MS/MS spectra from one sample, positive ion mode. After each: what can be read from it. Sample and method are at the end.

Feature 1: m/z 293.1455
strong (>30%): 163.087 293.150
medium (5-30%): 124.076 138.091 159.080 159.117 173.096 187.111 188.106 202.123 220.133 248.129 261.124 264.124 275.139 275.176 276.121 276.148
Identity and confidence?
Fragments with one fitting formula: 138.091 C8H12NO+, 124.076 C7H10NO+. No formula scored well. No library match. Observed at 3.2 min.

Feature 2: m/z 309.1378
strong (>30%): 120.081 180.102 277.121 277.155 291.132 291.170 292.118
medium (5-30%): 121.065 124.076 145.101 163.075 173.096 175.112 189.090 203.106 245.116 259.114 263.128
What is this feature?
Fragments with one fitting formula: 145.101 C11H13+, 124.076 C7H10NO+, 121.065 C8H9O+, 120.081 C8H10N+. Often a marker: 120.081 (phenylalanine immonium); isomers are possible. No formula scored well. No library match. Observed at 3.1 min.

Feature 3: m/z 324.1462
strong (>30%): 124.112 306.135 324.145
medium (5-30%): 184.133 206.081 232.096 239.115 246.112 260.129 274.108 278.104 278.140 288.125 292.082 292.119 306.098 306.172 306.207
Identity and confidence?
Neutral losses: H2O to 306.135, 2 H2O to 288.125, CH2O2 to 278.140. Fragments with one fitting formula: 124.112 C8H14N+. No formula scored well. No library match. Observed at 3.1 min.

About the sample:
Source given for the study: environmental samples
MS platform: Q Exactive
Preparation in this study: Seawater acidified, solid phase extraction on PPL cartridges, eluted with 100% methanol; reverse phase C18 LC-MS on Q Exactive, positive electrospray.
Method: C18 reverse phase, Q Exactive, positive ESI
Extract: solid phase extraction (PPL), methanol
Material: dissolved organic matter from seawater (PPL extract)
Title: Lab ETNP 2017 and 2018
Tags: DOM, marine metabolomes
